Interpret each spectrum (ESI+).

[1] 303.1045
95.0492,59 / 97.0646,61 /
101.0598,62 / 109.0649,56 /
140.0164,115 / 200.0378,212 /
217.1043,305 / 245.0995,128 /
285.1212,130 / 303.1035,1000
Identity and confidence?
Precursor loses C3H2O3 to 217.1043. Fragments with one fitting formula: 109.0649 C7H9O+, 101.0598 C5H9O2+, 97.0646 C6H9O+, 95.0492 C6H7O+. No formula scored well. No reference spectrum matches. tR 3.5 min.

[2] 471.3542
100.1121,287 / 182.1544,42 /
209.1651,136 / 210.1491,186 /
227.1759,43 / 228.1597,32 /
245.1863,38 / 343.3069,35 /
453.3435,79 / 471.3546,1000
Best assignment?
[M+H]+ of C24H46N4O5; a weak lead is NCCCCCCNC(=O)CCCCC(=O)NCCCCCCNC(=O)CCCCC(=O)O or something close to it. tR 3.9 min.
Assigned peaks: 100.1121 C6H14N+; 182.1544 C11H20NO+; 209.1651 C12H21N2O+; 210.1491 C12H20NO2+; 227.1759 C12H23N2O2+; 228.1597 C12H22NO3+; 245.1863 C12H25N2O3+; 343.3069 C18H39N4O2+; 453.3435 C24H45N4O4+ (loss of H2O); 471.3546 C24H47N4O5+ (precursor)
Chance of each structure for C24H46N4O5 [M+H]+: NCCCCCCNC(=O)CCCCC(=O)NCCCCCCNC(=O)CCCCC(=O)O: 0.40; other: 0.60

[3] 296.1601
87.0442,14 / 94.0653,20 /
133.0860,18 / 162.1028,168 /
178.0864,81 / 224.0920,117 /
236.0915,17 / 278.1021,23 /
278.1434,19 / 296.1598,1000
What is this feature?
Likely metal adduct ion. tR 3.5 min.

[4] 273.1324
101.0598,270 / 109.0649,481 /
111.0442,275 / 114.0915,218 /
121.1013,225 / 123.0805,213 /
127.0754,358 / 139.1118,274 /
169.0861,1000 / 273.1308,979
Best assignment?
Precursor loses C6H10O4 to 127.0754. Fragments with one fitting formula: 139.1118 C9H15O+, 127.0754 C7H11O2+, 123.0805 C8H11O+, 121.1013 C9H13+, 114.0915 C6H12NO+, 111.0442 C6H7O2+, 109.0649 C7H9O+, 101.0598 C5H9O2+. No formula scored well. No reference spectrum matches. tR 3.9 min.

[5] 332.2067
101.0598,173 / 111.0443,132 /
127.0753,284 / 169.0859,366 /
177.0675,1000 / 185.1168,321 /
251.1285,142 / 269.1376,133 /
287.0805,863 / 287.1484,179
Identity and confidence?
Tentative composition C16H30NO6+. This scan alone may not settle the call. tR 3.6 min.

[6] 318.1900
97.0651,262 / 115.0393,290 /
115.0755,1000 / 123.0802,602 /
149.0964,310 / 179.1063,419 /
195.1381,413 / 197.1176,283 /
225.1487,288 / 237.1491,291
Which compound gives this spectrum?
Fragments with one fitting formula: 149.0964 C10H13O+, 123.0802 C8H11O+, 115.0755 C6H11O2+, 115.0393 C5H7O3+, 97.0651 C6H9O+. No formula scored well. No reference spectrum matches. tR 3.6 min.

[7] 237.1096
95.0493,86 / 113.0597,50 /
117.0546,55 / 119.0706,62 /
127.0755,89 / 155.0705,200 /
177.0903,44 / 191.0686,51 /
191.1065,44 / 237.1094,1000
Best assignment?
Ion C11H18NaO4+, likely [M+Na]+ of C11H18O4; structure open. tR 3.5 min.
Assigned peaks: 95.0493 C6H7O+; 113.0597 C6H9O2+; 117.0546 C5H9O3+; 119.0706 C5H11O3+; 127.0755 C7H11O2+; 155.0705 C8H11O3+ (loss of C3H7NaO); 177.0903 C11H13O2+ (loss of H5NaO2); 191.0686 C9H12NaO3+ (loss of C2H6O); 237.1094 C11H18NaO4+ (precursor)

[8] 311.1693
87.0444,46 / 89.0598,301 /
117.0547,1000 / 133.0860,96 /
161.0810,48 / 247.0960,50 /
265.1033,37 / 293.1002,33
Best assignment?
[M+H]+ of C13H26O8; best candidate, uncertain: COC(=O)COCCOCCOCCOCCOCCO. Likely class: Carboxylic acids and derivatives. tR 3.7 min.
Assigned peaks: 87.0444 C4H7O2+; 89.0598 C4H9O2+; 117.0547 C5H9O3+; 133.0860 C6H13O3+; 161.0810 C7H13O4+
Chance of each structure for C13H26O8 [M+H]+: COC(=O)COCCOCCOCCOCCOCCO: 0.61; other: 0.39

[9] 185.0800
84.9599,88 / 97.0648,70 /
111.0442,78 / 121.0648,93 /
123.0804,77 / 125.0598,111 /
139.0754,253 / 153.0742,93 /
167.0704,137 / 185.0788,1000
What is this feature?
Precursor loses H2O to 167.0704, CH2O2 to 139.0754, C2H4O2 to 125.0598, CH2O2 + H2O to 121.0648. Fragments with one fitting formula: 125.0598 C7H9O2+, 123.0804 C8H11O+, 121.0648 C8H9O+, 111.0442 C6H7O2+, 97.0648 C6H9O+. No formula scored well. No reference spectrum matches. tR 3.7 min.

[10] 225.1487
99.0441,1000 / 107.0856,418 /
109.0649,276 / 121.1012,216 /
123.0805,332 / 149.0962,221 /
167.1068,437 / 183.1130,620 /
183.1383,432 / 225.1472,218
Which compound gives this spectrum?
Ion C13H21O3+, likely [M+H]+ of C13H20O3; structure open. tR 3.6 min.
Assigned peaks: 99.0441 C5H7O2+; 107.0856 C8H11+; 109.0649 C7H9O+; 121.1012 C9H13+; 123.0805 C8H11O+; 149.0962 C10H13O+ (loss of C3H8O2); 167.1068 C10H15O2+ (loss of C3H6O); 183.1383 C11H19O2+ (loss of C2H2O); 225.1472 C13H21O3+ (precursor)

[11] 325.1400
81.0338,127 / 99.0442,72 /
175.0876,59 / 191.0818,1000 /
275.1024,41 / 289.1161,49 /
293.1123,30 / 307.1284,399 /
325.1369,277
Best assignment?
Likely Quinoxalinedione + 2Methyl +, Cc1cc2[nH]c(=O)c(=O)n(CC(O)C(O)C(O)CO)c2cc1C or a close isomer (C15H20N2O6, [M+H]+). tR 3.7 min.
Assigned peaks: 81.0338 C5H5O+; 99.0442 C5H7O2+; 175.0876 C10H11N2O+; 191.0818 C10H11N2O2+; 275.1024 C14H15N2O4+ (loss of CH6O2); 307.1284 C15H19N2O5+ (loss of H2O); 325.1369 C15H21N2O6+ (precursor)
Chance of each structure for C15H20N2O6 [M+H]+: Quinoxalinedione + 2Methyl +, Cc1cc2[nH]c(=O)c(=O)n(CC(O)C(O)C(O)CO)c2cc1C: 0.26; other: 0.74

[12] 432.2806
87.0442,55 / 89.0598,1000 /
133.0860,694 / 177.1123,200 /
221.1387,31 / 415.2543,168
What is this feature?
[M+NH4]+ of C18H38O10, probably Nonaethylene glycol, OCCOCCOCCOCCOCCOCCOCCOCCOCCO. Likely class: Organooxygen compounds. tR 3.8 min.
Assigned peaks: 87.0442 C4H7O2+; 89.0598 C4H9O2+ (*CCOCCO); 133.0860 C6H13O3+ (*CCOCCOCCO); 177.1123 C8H17O4+ (*CCOCCOCCOCCO); 415.2543 C18H39O10+ (loss of NH3)
Chance of each structure for C18H38O10 [M+NH4]+: Nonaethylene glycol, OCCOCCOCCOCCOCCOCCOCCOCCOCCO: 0.88; other: 0.12

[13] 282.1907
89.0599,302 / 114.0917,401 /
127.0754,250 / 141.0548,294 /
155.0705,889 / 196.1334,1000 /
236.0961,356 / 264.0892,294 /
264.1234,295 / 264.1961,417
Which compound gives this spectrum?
Tentative composition C12H28NO6+. This scan alone may not settle the call. tR 3.5 min.
Assigned peaks: 89.0599 C4H9O2+; 127.0754 C7H11O2+; 141.0548 C7H9O3+; 155.0705 C8H11O3+; 196.1334 C11H18NO2+ (loss of CH10O4)

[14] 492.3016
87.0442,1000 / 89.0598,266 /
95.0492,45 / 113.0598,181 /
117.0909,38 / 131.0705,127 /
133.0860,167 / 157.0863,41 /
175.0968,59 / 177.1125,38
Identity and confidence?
[M+NH4]+ of C20H42O12; a weak lead is OCCOCCOCCOCCOCCOOCCOCCOCCOCCOCCO or something close to it. Likely class: Organooxygen compounds. tR 3.8 min.
Assigned peaks: 87.0442 C4H7O2+; 89.0598 C4H9O2+; 95.0492 C6H7O+; 113.0598 C6H9O2+; 131.0705 C6H11O3+; 133.0860 C6H13O3+; 157.0863 C8H13O3+; 175.0968 C8H15O4+
Chance of each structure for C20H42O12 [M+NH4]+: OCCOCCOCCOCCOCCOOCCOCCOCCOCCOCCO: 0.20; other: 0.80

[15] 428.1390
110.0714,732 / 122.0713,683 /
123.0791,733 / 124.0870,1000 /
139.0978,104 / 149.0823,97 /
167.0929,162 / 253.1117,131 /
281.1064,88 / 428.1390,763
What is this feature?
Tentative formulas, best first: C20H22N5O4S+ (score 0.69, explains 100%). The first would be C20H21N5O4S as [M+H]+. Assuming C20H22N5O4S+: fragment formulas: 281.1064 C12H17N4O2S+, 253.1117 C11H17N4OS+, 167.0929 C7H11N4O+, 149.0823 C7H9N4+, 139.0978 C6H11N4+, 124.0870 C6H10N3+, 122.0713 C6H8N3+, 110.0714 C5H8N3+. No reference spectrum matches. tR 3.9 min.

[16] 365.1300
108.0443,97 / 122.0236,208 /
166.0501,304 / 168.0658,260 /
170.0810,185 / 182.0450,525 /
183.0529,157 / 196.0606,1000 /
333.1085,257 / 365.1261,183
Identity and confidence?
Fragments with one fitting formula: 170.0810 C8H12NO3+, 168.0658 C8H10NO3+, 108.0443 C6H6NO+. No formula scored well. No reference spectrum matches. tR 3.5 min.

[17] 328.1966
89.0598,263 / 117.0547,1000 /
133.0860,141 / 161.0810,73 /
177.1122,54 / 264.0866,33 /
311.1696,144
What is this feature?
[M+NH4]+ of C13H26O8, probably COC(=O)COCCOCCOCCOCCOCCO. Likely class: Carboxylic acids and derivatives. tR 3.7 min.
Assigned peaks: 89.0598 C4H9O2+ (*CCOCCO); 117.0547 C5H9O3+; 133.0860 C6H13O3+ (*CCOCCOCCO); 161.0810 C7H13O4+; 177.1122 C8H17O4+ (*CCOCCOCCOCCO); 311.1696 C13H27O8+ (loss of NH3)
Chance of each structure for C13H26O8 [M+NH4]+: COC(=O)COCCOCCOCCOCCOCCO: 0.73; other: 0.27

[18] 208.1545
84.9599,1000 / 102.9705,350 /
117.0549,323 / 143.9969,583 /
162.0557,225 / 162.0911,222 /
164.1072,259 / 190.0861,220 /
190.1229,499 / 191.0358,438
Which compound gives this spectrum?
Tentative composition C9H22NO4+. The call may need more than this one scan. Some main peaks are unassigned, so the spectrum may be mixed. tR 3.7 min.

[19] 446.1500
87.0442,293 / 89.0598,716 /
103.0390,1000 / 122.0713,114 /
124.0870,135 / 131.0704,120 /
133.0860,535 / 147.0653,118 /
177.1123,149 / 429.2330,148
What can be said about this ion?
Fragments with one fitting formula: 147.0653 C6H11O4+, 133.0860 C6H13O3+, 131.0704 C6H11O3+, 124.0870 C6H10N3+, 122.0713 C6H8N3+, 103.0390 C4H7O3+, 89.0598 C4H9O2+, 87.0442 C4H7O2+. Tentative formulas, best first: C20H24N5O5S+ (score 0.24, explains 92%). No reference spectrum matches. tR 3.9 min.

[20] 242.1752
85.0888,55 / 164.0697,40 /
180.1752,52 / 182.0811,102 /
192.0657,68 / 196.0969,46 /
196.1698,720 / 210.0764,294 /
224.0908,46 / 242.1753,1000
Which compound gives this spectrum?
Ion C13H24NO3+, likely [M+H]+ of C13H23NO3; structure open. tR 3.7 min.
Assigned peaks: 180.1752 C12H22N+ (loss of CH2O3); 196.1698 C12H22NO+ (loss of CH2O2); 242.1753 C13H24NO3+ (precursor)

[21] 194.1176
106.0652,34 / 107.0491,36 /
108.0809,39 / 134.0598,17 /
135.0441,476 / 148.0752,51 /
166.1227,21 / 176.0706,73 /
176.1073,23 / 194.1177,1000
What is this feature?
Ion C11H16NO2+, likely [M+H]+ of C11H15NO2; structure open. tR 3.6 min.
Assigned peaks: 106.0652 C7H8N+ (loss of C4H8O2); 107.0491 C7H7O+ (loss of C4H9NO); 108.0809 C7H10N+ (loss of C4H6O2); 135.0441 C8H7O2+ (loss of C3H9N); 148.0752 C9H10NO+ (loss of C2H6O); 166.1227 C10H16NO+ (loss of CO); 176.1073 C11H14NO+ (loss of H2O); 194.1177 C11H16NO2+ (precursor)
Chance of each structure for C11H15NO2 [M+H]+: 2-phenyl-2-(propylamino)acetic acid, CCCNC(C(=O)O)c1ccccc1: 0.13; 2-phenyl-2-(trimethylazaniumyl)acetate, C[N+](C)(C)C(C(=O)[O-])c1ccccc1: 0.07; other: 0.80

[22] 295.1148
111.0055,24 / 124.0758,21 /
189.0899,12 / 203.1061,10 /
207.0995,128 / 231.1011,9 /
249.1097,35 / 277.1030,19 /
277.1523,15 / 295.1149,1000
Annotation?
Ion C13H20NaO6+, likely [M+Na]+ of C13H20O6; structure open. tR 3.9 min.
Assigned peaks: 111.0055 C3H4NaO3+; 203.1061 C13H15O2+ (loss of H5NaO4); 207.0995 C10H16NaO3+ (loss of C3H4O3); 249.1097 C12H18NaO4+ (loss of CH2O2); 295.1149 C13H20NaO6+ (precursor)

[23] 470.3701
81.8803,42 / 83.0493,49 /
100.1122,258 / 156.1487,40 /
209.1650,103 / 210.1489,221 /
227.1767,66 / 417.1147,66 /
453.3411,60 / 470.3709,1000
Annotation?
Tentative composition C24H48N5O4+. tR 3.5 min.
Assigned peaks: 83.0493 C5H7O+; 100.1122 C6H14N+; 209.1650 C12H21N2O+; 210.1489 C12H20NO2+; 470.3709 C24H48N5O4+ (precursor)

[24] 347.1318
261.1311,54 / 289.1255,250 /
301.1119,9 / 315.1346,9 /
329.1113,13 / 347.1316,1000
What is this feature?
Ion C13H24NaO9+, likely [M+Na]+ of C13H24O9; structure open. This ion alone may not settle the call. tR 3.8 min.
Assigned peaks: 261.1311 C10H22NaO6+ (loss of C3H2O3); 289.1255 C11H22NaO7+ (loss of C2H2O2); 347.1316 C13H24NaO9+ (precursor)

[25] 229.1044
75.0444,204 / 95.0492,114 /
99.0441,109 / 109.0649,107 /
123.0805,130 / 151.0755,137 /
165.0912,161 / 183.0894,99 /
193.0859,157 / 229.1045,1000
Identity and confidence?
Fragments with one fitting formula: 75.0444 C3H7O2+. No formula scored well. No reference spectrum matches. tR 3.6 min.

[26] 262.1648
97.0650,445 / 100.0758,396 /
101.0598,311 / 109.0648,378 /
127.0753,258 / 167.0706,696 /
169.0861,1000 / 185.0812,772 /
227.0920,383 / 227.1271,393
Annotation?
Tentative composition C12H24NO5+. tR 3.5 min.
Assigned peaks: 97.0650 C6H9O+; 101.0598 C5H9O2+; 109.0648 C7H9O+; 127.0753 C7H11O2+; 167.0706 C9H11O3+ (loss of C3H13NO2); 169.0861 C9H13O3+ (loss of C3H11NO2); 185.0812 C9H13O4+ (loss of C3H11NO); 227.1271 C12H19O4+ (loss of H2O + NH3)

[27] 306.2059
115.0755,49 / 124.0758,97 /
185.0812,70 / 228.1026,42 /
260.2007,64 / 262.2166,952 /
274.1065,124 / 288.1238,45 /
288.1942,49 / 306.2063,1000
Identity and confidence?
Composition C18H28NO3+; not identified further. This scan alone may not settle the call. tR 3.8 min.
Assigned peaks: 115.0755 C6H11O2+; 124.0758 C7H10NO+; 260.2007 C17H26NO+ (loss of CH2O2); 262.2166 C17H28NO+ (loss of CO2); 306.2063 C18H28NO3+ (precursor)

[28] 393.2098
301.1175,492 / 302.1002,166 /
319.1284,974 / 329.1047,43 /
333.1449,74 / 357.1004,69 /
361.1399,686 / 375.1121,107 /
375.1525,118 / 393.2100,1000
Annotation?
Composition C16H34NaO9+; not identified further. This ion alone may not settle the call. Some main peaks are unassigned, so the spectrum may be mixed. tR 3.6 min.

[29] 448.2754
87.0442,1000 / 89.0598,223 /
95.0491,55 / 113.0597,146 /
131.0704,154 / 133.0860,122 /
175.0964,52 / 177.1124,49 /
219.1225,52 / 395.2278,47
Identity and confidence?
Tentative composition C18H42NO11+. tR 3.6 min.
Assigned peaks: 87.0442 C4H7O2+; 89.0598 C4H9O2+; 95.0491 C6H7O+; 113.0597 C6H9O2+; 131.0704 C6H11O3+; 133.0860 C6H13O3+; 175.0964 C8H15O4+; 177.1124 C8H17O4+; 219.1225 C10H19O5+; 395.2278 C18H35O9+ (loss of 2 H2O + NH3)

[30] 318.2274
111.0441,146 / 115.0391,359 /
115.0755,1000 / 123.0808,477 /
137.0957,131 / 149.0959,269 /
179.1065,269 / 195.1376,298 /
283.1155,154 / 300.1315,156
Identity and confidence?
Tentative composition C16H32NO5+. tR 3.6 min.
Assigned peaks: 111.0441 C6H7O2+; 115.0391 C5H7O3+; 115.0755 C6H11O2+; 123.0808 C8H11O+; 137.0957 C9H13O+; 149.0959 C10H13O+

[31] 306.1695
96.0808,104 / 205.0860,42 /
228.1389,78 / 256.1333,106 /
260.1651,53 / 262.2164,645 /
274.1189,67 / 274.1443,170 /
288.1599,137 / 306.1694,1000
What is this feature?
Ion C17H24NO4+, likely [M+H]+ of C17H23NO4; structure open. tR 3.7 min.

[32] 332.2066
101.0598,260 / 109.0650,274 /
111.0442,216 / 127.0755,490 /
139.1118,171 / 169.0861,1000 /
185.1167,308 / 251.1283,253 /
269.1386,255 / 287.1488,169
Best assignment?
Precursor loses C2H7N to 287.1488. Tentative formulas, best first: C16H30NO6+ (score 0.80, explains 86%). Assuming C16H30NO6+: peaks explained: 287.1488 C14H23O6+, 269.1386 C14H21O5+, 251.1283 C14H19O4+, 185.1167 C10H17O3+, 169.0861 C9H13O3+, 139.1118 C9H15O+, 127.0755 C7H11O2+, 111.0442 C6H7O2+, 109.0650 C7H9O+, 101.0598 C5H9O2+. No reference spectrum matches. tR 3.9 min.

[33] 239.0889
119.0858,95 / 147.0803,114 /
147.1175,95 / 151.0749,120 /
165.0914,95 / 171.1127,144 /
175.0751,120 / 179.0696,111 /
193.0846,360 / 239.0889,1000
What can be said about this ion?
Tentative composition C10H16NaO5+. tR 3.6 min.
Assigned peaks: 119.0858 C9H11+; 147.0803 C10H11O+ (loss of H5NaO4); 151.0749 C9H11O2+ (loss of CH5NaO3); 165.0914 C10H13O2+ (loss of H3NaO3); 179.0696 C10H11O3+ (loss of H5NaO2); 193.0846 C9H14NaO3+ (loss of CH2O2); 239.0889 C10H16NaO5+ (precursor)

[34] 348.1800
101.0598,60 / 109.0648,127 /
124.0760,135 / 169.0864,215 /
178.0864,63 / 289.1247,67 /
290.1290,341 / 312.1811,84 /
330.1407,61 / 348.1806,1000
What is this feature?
Ion C19H26NO5+, likely [M+H]+ of C19H25NO5; structure open. This scan alone may not settle the call. tR 3.8 min.
Assigned peaks: 101.0598 C5H9O2+; 109.0648 C7H9O+; 124.0760 C7H10NO+; 169.0864 C9H13O3+; 178.0864 C10H12NO2+; 348.1806 C19H26NO5+ (precursor)

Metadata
Source: Pseudo-nitzschia hasleana
MS platform: Q-Exactive
Sample: material: culture dissolved organic matter; extract: filtered (DOM)
Dataset: Pseudonitzschia Metabolomes
